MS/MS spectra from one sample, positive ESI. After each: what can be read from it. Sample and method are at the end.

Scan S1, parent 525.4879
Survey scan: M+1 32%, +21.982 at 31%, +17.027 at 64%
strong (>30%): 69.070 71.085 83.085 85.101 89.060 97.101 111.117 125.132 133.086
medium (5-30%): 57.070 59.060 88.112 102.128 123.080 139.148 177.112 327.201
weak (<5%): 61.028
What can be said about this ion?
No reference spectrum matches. No formula scored well. Fragments with one fitting formula: 139.148 C10H19+, 133.086 C6H13O3+, 125.132 C9H17+, 123.080 C8H11O+, 111.117 C8H15+, 102.128 C6H16N+, 97.101 C7H13+, 89.060 C4H9O2+, 88.112 C5H14N+, 85.101 C6H13+, 83.085 C6H11+, 71.085 C5H11+, 69.070 C5H9+, 59.060 C2H7N2+, 57.070 C4H9+. Retention 1002 s. Collision energy 30.

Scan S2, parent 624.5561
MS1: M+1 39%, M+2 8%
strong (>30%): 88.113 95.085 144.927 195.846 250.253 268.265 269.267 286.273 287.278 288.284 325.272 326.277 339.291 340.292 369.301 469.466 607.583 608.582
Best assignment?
Best ion formula, uncertain: C38H74NO5+. Retention 1001 s. Collision energy 30.

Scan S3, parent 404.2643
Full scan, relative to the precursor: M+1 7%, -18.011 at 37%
strong (>30%): 88.112 [C5H14N+]
medium (5-30%): 50.054 59.060 236.199 251.100 261.064
What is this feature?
Best ion formula, uncertain: C20H38NO7+. This scan alone may not settle the call. Confidence 0.86. Retention 1001 s. Collision energy 30.

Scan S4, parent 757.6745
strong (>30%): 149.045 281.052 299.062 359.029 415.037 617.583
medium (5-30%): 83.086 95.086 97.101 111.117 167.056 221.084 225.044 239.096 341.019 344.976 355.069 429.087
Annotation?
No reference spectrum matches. No formula scored well. Fragments with one fitting formula: 167.056 C6H7N4O2+, 149.045 C6H5N4O+, 111.117 C8H15+, 97.101 C7H13+, 95.086 C7H11+, 83.086 C6H11+. The spectrum may be mixed. Retention 1001 s. Collision energy 30.

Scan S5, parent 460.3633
strong (>30%): 59.060 88.112 102.128 119.085 [C9H11+] 159.065 [C7H11O4+] 383.317
medium (5-30%): 168.026
Annotation?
The ion is C25H50NO6+. Confidence 0.96. The spectrum may be mixed. Retention 1001 s. Collision energy 30.

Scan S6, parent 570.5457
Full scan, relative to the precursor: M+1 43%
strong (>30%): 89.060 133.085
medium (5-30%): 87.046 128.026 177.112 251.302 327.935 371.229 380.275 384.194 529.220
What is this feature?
Best ion formula, uncertain: C35H72NO4+. This scan alone may not settle the call. Confidence 0.77. Retention 1002 s. Collision energy 30.

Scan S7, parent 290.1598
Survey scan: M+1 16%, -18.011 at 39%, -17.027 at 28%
strong (>30%): 169.086 [C9H13O3+] 227.130
medium (5-30%): 135.952 167.108
Identity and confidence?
Best ion formula, uncertain: C13H24NO6+. Confidence 0.64. Retention 1001 s. Collision energy 30.
Candidates for C13H23NO6 [M+H]+, with the chance of each: 26% diethyl 2-[(2S)-4-methyl-1-nitropentan-2-yl]propanedioate, CCOC(=O)C(C(=O)OCC)C(CC(C)C)C[N+](=O)[O-] | 74% other

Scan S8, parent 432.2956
strong (>30%): 88.112 [C5H14N+]
medium (5-30%): 59.060 97.065 [C6H9O+] 159.065 [C7H11O4+] 334.189
Identity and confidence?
Best ion formula, uncertain: C22H42NO7+. This scan alone may not settle the call. Confidence 0.71. The spectrum may be mixed. Retention 1001 s. Collision energy 30.

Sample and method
Species: Caenorhabditis elegans
MS platform: Thermo Orbitrap ID-X Tribrid
This injection: medium: NGM plates with OP50, 51 mM NaCl; genotype: osm-8(dr170) ptr-23(dr180) double mutant; method: positive mode lipidomics, C18; material: whole worms (day 1 adults); time: day 1 adult; sample source: C.Elegans tissue
Title: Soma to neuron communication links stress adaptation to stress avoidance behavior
